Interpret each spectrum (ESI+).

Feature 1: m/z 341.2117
296.2956 100
147.0807 84 C10H11O+
121.0651 65 C8H9O+
173.0964 57 C12H13O+
267.1751 51 C19H23O+ (C3H6O2 lost)
107.0858 40 C8H11+
81.0703 35 C6H9+
133.1014 33 C10H13+
95.0857 33 C7H11+
121.1013 30 C9H13+
161.0970 24 C11H13O+
145.1012 24 C11H13+
93.0703 23 C7H9+
295.2063 23 C21H27O+ (CH2O2 lost)
201.1389 22
109.1016 22 C8H13+
135.1172 20 C10H15+
161.1330 19 C12H17+
ID: Ion formula C22H29O3+; adduct and structure open. RT 470 s.
Structure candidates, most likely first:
CC(C(=O)O)C1CCC2C3CCC4=CC(=O)C=CC4(C)C3=CCC12C as [M+H]+ (in silico), p=0.05
9alpha-hydroxy-3-oxo-23,24-bisnorchola-1,4-dien-22-oate, CC(C(=O)O)C1CCC2C3CCC4=CC(=O)C=CC4(C)C3(O)CCC12C as [M+H-H2O]+, p=0.04
Bendigole A, CC(C(=O)O)C1CCC2C3CCC4=CC(=O)C=CC4(C)C3CC(O)C12C as [M+H-H2O]+, p=0.03
something else, p=0.88

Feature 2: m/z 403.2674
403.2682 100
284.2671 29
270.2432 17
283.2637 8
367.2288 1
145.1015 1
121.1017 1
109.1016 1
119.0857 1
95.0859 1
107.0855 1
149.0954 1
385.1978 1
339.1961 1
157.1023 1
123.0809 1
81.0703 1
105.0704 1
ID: Ion formula C19H40NaO7+; adduct and structure open. Another ion of the same compound would help confirm this. RT 489 s.

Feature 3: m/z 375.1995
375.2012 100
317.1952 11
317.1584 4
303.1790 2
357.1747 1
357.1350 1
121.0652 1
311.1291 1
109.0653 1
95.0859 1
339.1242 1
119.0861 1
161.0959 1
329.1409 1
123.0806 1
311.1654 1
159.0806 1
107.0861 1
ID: Ion formula C16H32NaO8+; adduct and structure open. Another ion of the same compound would help confirm this. RT 317 s.

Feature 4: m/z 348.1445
229.1439 100
225.0914 77 C15H13O2+
285.1126 65 C17H17O4+ (CH5NO2 lost)
107.0493 53 C7H7O+
267.1021 31 C17H15O3+ (CH7NO3 lost)
125.0962 9 C8H13O+
189.0549 9 C11H9O3+
295.0960 7 C18H15O4+ (2 H2O + NH3 lost)
97.1013 6 C7H13+
249.0908 5 C17H13O2+ (CH9NO4 lost)
173.0601 5 C11H9O2+
131.0493 4
207.0815 3
107.0854 3
83.0858 3
348.1459 2 precursor
313.1028 2
135.0808 2
ID: C18H22NO6+; most likely C18H18O6 as [M+NH4]+. No structure assigned. RT 325 s.

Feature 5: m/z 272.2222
272.2227 100 precursor
254.2119 44 C15H28NO2+ (H2O lost)
255.1243 8
237.1116 6
222.1856 5 C14H24NO+ (CH6O2 lost)
191.1070 4
209.1165 4
254.0835 4
131.0859 4 C10H11+
219.1387 4
95.0857 3 C7H11+
149.0967 3 C10H13O+
219.1024 3
94.0652 3 C6H8N+
107.0854 3 C8H11+
166.0858 3
240.1230 3
81.0701 3 C6H9+
ID: Tentative composition C15H30NO3+. RT 318 s.

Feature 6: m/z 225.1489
99.0442 100 C5H7O2+
207.1380 44 C13H19O2+ (H2O lost)
163.0731 36
107.0857 32 C8H11+
149.0963 31 C10H13O+ (C3H8O2 lost)
119.0858 28 C9H11+
133.1015 24 C10H13+ (C3H8O3 lost)
147.1171 24 C11H15+ (C2H6O3 lost)
189.1277 23 C13H17O+ (2 H2O lost)
165.0909 22 C10H13O2+ (C3H8O lost)
123.0807 21 C8H11O+
225.1471 20 precursor
179.1068 20 C11H15O2+ (C2H6O lost)
109.0650 20 C7H9O+
167.1069 19 C10H15O2+ (C3H6O lost)
105.0701 19 C8H9+
161.0964 18 C11H13O+ (C2H8O2 lost)
207.1017 18
ID: C13H21O3+; most likely C13H20O3 as [M+H]+. No structure assigned. RT 311 s.

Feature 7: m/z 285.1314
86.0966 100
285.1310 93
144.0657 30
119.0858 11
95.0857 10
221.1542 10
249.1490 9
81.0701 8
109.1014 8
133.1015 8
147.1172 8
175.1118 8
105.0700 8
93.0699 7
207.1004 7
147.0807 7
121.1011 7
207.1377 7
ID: Low-mass fragments fit 147.1172 C11H15+, 133.1015 C10H13+, 121.1011 C9H13+, 119.0858 C9H11+, 109.1014 C8H13+, 105.0700 C8H9+, 95.0857 C7H11+, 93.0699 C7H9+, 86.0966 C5H12N+, 81.0701 C6H9+. Often a marker: 86.0966 (leucine or isoleucine immonium); isomers are possible. Formula: undetermined. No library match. RT 394 s.

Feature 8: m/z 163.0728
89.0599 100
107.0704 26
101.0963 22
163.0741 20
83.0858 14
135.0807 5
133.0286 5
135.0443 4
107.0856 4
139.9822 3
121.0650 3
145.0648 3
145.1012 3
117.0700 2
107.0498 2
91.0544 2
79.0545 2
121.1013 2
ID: Low-mass fragments fit 107.0704 C4H11O3+, 89.0599 C4H9O2+, 83.0858 C6H11+. Often a marker: 89.0599 (polyethylene glycol unit); isomers are possible. Formula: undetermined. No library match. RT 293 s.

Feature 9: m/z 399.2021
99.0806 100 C6H11O+
149.0236 68 C8H5O3+
251.1855 62 C12H27O5+
81.0701 55 C6H9+
117.0911 51 C6H13O2+
135.1019 32 C6H15O3+
233.1750 23 C12H25O4+
85.0652 23 C5H9O+
381.1933 14
83.0857 13 C6H11+
109.0653 9 C7H9O+
121.1012 8 C9H13+
101.0962 8 C6H13O+
117.0549 8 C5H9O3+
95.0859 7 C7H11+
93.0699 7 C7H9+
79.0545 6 C6H7+
133.0861 6 C6H13O3+
ID: [M+H]+ of C20H30O8; a weak lead is CCC(CO)(CO)COC(=O)c1ccccc1C(=O)OCCCOCCCO or something close to it. Class: Benzene and substituted derivatives. RT 407 s.

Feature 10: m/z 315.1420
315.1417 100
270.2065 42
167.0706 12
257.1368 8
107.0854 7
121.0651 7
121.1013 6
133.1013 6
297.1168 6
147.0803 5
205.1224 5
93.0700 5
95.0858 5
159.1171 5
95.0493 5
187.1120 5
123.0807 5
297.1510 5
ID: Low-mass fragments fit 159.1171 C12H15+, 147.0803 C10H11O+, 133.1013 C10H13+, 123.0807 C8H11O+, 121.1013 C9H13+, 121.0651 C8H9O+, 107.0854 C8H11+, 95.0858 C7H11+, 95.0493 C6H7O+, 93.0700 C7H9+. Formula: undetermined. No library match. RT 341 s.

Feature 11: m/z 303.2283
170.1543 100 C10H20NO+
285.1238 17
257.1298 14
303.2305 8 precursor
219.0227 5
243.1127 4
81.0701 3
285.1510 2
229.1356 2
107.0856 2
179.0338 2
95.0856 2
257.1547 2
134.0815 2
171.1170 2
135.0807 2
105.0701 2
119.0857 1
ID: Tentative composition C15H31N2O4+. Another ion of the same compound would help confirm this. RT 356 s.

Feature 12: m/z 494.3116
223.1331 100 C13H19O3+
179.1070 82 C11H15O2+
494.3114 41 precursor
135.0805 32 C9H11O+
267.1597 25 C15H23O4+
83.0494 12 C5H7O+
101.0601 11 C5H9O2+
109.1017 9 C8H13+
95.0858 9 C7H11+
133.0857 8
107.0860 8 C8H11+
107.0497 8 C7H7O+
89.0600 8
161.0963 8 C11H13O+
255.1752 7 C18H23O+
93.0700 7 C7H9+
81.0698 7 C6H9+
145.1015 7 C11H13+
ID: C27H44NO7+; most likely C27H40O7 as [M+NH4]+. No structure assigned. RT 502 s.

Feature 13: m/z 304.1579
201.0550 100
95.0857 90 C7H11+
126.0222 62 C2H8NO3S+
81.0702 54 C6H9+
304.1576 45 precursor
179.1435 41 C12H19O+
97.0651 33 C6H9O+
106.0865 32 C4H12NO2+
109.1014 27 C8H13+
161.1329 24 C12H17+
119.0858 24 C9H11+
95.0493 20 C6H7O+
107.0857 18 C8H11+
79.0546 16 C6H7+
93.0701 16 C7H9+
105.0701 15 C8H9+
88.0759 14 C4H10NO+
121.1016 13 C9H13+
ID: C14H26NO4S+; most likely C14H25NO4S as [M+H]+. No structure assigned. RT 468 s.

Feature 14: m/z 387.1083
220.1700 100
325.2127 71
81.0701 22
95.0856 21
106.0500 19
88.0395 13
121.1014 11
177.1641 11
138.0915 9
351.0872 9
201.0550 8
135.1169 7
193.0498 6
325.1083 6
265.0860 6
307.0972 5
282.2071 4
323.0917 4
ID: C20H19O8+; most likely C20H18O8 as [M+H]+. No structure assigned. Some main peaks are unassigned, so the spectrum may be mixed. RT 389 s.

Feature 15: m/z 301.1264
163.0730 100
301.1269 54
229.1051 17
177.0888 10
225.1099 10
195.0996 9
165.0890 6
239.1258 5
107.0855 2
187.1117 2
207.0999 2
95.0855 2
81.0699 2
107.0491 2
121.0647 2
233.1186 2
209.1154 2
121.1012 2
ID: Formula candidates: C12H22NaO7+ 0.22. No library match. RT 311 s.

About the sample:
Source given for the study: environmental samples
MS platform: Q Exactive
Preparation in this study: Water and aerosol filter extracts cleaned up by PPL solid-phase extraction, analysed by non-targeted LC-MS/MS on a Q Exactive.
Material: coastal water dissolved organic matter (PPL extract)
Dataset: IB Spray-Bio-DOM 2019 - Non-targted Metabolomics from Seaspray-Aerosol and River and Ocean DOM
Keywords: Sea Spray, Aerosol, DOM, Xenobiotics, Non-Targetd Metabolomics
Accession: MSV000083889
